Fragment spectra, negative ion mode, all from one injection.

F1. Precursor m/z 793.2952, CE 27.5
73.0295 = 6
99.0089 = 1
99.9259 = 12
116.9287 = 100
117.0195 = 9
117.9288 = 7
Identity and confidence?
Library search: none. No confident formula. Low-mass fragments fit 117.0195 C4H5O4-, 73.0295 C3H5O2-.

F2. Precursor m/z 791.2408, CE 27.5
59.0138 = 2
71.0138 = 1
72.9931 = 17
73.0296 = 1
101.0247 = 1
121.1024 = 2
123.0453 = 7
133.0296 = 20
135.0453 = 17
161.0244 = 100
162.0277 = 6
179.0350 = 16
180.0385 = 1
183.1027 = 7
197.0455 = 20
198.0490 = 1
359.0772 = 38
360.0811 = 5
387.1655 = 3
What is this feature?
Assigned ions: 359.0772 C18H15O8-, 197.0455 C9H9O5-, 161.0244 C9H5O3-, 133.0296 C8H5O2-. Best ion formula, uncertain: C37H43O19-. Confidence 0.67.

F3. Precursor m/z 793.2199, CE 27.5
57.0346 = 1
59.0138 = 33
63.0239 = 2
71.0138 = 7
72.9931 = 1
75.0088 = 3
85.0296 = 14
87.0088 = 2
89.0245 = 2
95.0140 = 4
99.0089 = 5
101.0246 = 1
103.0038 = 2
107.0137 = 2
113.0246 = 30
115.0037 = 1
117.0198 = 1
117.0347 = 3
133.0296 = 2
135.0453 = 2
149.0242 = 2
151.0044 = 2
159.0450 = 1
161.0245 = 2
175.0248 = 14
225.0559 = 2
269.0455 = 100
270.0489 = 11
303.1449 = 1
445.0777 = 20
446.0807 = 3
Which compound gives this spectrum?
Fragments: 445.0777 C21H17O11-, 269.0455 C15H9O5-, 113.0246 C5H5O3-, 59.0138 C2H3O2-. Likely formula C36H42O20 ([M-H]-, ion C36H41O20-). Confidence 0.71.

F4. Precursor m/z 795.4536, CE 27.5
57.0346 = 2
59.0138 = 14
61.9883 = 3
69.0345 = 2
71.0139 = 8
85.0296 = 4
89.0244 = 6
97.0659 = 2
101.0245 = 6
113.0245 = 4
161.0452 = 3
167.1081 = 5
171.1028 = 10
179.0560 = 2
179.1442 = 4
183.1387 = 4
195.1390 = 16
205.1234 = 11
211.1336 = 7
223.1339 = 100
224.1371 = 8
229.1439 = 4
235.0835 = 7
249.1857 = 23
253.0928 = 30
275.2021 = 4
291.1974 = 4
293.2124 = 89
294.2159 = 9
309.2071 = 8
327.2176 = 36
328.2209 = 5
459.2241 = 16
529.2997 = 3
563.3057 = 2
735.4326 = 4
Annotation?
Peaks explained: 327.2176 C18H31O5-, 293.2124 C18H29O3-, 253.0928 C9H17O8-, 223.1339 C13H19O3-. Best ion formula, uncertain: C42H67O14-. Confidence 0.63.

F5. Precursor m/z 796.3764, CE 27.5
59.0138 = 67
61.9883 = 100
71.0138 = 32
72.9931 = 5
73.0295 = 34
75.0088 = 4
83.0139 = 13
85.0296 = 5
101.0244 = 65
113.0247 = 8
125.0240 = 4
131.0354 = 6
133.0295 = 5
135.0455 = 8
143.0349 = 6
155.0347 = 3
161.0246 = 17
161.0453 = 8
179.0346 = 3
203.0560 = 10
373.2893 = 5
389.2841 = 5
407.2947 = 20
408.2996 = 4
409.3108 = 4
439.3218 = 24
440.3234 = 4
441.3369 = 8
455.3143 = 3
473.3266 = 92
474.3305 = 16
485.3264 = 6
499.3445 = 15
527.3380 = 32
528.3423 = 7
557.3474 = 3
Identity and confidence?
Assigned ions: 101.0244 C4H5O3-, 59.0138 C2H3O2-. Best ion formula, uncertain: C39H58NO16-. Confidence 0.58.

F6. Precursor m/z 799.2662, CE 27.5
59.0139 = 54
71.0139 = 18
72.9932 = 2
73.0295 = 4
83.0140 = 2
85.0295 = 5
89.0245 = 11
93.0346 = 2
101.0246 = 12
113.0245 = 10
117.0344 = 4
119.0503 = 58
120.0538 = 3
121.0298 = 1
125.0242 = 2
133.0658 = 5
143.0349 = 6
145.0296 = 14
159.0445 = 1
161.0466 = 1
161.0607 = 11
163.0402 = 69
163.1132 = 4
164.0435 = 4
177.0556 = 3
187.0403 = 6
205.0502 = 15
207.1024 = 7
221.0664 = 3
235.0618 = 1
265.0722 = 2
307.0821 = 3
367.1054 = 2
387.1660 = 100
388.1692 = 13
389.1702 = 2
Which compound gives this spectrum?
Fragment formulas: 387.1660 C18H27O9-, 163.0402 C9H7O3-, 119.0503 C8H7O-, 59.0139 C2H3O2-. Likely formula C36H48O20 ([M-H]-, ion C36H47O20-). Confidence 0.73.

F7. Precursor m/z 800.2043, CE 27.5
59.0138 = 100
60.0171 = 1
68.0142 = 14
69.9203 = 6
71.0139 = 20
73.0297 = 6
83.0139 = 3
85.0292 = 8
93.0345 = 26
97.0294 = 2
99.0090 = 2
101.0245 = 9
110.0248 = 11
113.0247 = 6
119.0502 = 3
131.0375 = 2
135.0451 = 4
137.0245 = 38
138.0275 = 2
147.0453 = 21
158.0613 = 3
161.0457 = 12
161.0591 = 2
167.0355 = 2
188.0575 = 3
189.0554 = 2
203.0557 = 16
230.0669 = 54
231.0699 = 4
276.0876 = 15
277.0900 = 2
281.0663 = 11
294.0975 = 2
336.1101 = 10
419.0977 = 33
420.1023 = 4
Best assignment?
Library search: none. No confident formula. Low-mass fragments fit 137.0245 C7H5O3-, 93.0345 C6H5O-, 59.0138 C2H3O2-. Possible markers: 137.0245 (hydroxybenzoate), 93.0345 (phenolate).

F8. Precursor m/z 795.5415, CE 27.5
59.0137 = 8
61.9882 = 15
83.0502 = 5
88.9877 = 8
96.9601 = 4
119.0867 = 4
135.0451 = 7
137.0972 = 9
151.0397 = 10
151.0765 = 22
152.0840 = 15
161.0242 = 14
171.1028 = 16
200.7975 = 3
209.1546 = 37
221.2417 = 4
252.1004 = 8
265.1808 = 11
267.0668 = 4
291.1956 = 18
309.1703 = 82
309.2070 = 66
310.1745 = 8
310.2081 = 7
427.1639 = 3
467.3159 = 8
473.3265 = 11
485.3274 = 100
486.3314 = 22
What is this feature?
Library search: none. No confident formula. Low-mass fragments fit 171.1028 C9H15O3-, 137.0972 C9H13O-, 59.0137 C2H3O2-.

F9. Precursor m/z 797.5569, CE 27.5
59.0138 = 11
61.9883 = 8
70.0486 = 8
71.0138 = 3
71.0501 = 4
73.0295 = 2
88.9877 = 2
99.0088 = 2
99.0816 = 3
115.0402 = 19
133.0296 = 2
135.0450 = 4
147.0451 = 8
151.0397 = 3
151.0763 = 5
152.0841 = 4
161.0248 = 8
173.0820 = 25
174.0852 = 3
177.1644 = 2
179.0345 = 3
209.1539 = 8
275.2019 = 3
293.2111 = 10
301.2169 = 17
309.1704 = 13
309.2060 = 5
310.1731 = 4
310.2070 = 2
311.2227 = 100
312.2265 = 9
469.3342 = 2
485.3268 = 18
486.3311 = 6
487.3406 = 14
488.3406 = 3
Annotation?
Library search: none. No confident formula. Low-mass fragments fit 115.0402 C5H7O3-, 59.0138 C2H3O2-.

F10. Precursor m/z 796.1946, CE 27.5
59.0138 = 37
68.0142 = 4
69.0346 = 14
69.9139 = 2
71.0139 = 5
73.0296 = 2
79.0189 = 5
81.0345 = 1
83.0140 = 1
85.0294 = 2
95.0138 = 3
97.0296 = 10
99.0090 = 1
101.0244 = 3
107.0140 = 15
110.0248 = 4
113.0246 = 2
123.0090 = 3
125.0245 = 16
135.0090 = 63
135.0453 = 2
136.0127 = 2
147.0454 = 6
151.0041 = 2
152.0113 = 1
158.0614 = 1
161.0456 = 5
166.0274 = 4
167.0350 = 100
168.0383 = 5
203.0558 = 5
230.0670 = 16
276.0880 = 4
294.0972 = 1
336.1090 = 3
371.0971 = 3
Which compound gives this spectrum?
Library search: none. No confident formula. Low-mass fragments fit 125.0245 C6H5O3-, 69.0346 C4H5O-, 59.0138 C2H3O2-.

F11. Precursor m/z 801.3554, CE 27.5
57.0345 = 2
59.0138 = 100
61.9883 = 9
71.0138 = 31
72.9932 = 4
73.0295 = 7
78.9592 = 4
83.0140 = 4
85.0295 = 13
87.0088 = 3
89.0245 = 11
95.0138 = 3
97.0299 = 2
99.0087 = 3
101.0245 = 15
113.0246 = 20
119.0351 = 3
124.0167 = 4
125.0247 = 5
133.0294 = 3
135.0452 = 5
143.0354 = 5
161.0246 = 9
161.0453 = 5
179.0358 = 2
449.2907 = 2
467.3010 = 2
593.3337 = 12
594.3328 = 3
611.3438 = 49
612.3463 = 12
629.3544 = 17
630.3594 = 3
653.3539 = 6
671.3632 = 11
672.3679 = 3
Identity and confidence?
Assigned ions: 611.3438 C32H51O11-, 71.0138 C3H3O2-, 59.0138 C2H3O2-. Best ion formula, uncertain: C38H57O18-. Confidence 0.61.

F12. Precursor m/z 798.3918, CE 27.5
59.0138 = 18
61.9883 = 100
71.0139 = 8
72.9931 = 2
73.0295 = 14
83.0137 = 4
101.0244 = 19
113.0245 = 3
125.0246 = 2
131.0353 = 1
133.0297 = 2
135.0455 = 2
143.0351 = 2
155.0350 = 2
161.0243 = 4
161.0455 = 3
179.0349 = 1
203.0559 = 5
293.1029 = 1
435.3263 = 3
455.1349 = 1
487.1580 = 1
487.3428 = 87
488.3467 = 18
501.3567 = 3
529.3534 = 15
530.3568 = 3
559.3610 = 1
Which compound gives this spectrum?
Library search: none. No confident formula. Low-mass fragments fit 101.0244 C4H5O3-, 73.0295 C3H5O2-, 59.0138 C2H3O2-.

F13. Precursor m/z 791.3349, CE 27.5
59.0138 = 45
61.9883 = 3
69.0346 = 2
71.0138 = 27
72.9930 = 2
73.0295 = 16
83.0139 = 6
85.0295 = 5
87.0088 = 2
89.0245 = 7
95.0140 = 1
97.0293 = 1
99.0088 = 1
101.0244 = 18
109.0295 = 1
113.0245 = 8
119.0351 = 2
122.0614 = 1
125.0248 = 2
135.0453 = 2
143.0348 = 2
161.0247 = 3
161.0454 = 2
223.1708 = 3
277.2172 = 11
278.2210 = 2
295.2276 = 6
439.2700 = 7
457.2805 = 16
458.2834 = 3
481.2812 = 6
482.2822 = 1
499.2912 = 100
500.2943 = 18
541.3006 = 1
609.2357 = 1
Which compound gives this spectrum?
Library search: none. No confident formula. Low-mass fragments fit 101.0244 C4H5O3-, 71.0138 C3H3O2-, 59.0138 C2H3O2-.

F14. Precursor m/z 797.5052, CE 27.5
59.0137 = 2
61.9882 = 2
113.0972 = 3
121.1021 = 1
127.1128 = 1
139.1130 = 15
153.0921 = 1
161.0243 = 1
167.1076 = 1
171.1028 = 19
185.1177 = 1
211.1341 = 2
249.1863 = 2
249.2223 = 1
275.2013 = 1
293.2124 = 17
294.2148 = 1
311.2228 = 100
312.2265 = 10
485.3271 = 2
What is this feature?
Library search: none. No confident formula. Low-mass fragments fit 171.1028 C9H15O3-, 139.1130 C9H15O-.

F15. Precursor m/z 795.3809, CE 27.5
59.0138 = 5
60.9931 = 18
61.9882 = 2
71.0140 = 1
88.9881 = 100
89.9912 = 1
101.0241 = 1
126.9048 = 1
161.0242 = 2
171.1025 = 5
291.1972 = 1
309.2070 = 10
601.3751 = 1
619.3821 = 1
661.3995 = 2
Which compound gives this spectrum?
Peaks explained: 309.2070 C18H29O4-, 88.9881 C2HO4-, 60.9931 CHO3-, 59.0138 C2H3O2-. Best ion formula, uncertain: C40H59O16-. Confidence 0.79.

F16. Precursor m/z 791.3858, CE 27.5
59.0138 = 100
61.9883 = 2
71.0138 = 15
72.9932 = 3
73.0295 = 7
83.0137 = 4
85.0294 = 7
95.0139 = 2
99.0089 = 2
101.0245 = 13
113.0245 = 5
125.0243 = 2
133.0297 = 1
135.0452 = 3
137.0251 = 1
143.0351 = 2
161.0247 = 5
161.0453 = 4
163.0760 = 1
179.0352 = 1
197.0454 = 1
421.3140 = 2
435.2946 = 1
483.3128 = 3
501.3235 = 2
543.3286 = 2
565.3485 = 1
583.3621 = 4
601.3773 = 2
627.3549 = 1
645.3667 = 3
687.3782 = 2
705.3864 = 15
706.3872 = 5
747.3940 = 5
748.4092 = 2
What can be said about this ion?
Fragment formulas: 705.3864 C38H57O12-, 101.0245 C4H5O3-, 71.0138 C3H3O2-, 59.0138 C2H3O2-. Best ion formula, uncertain: C41H59O15-. Confidence 0.83.

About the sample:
Study organism: Perilla frutescens
MS platform: Q Exactive
Dataset: Reference metabolome of Perilla frutescens, several tissues, redundant spectra removed
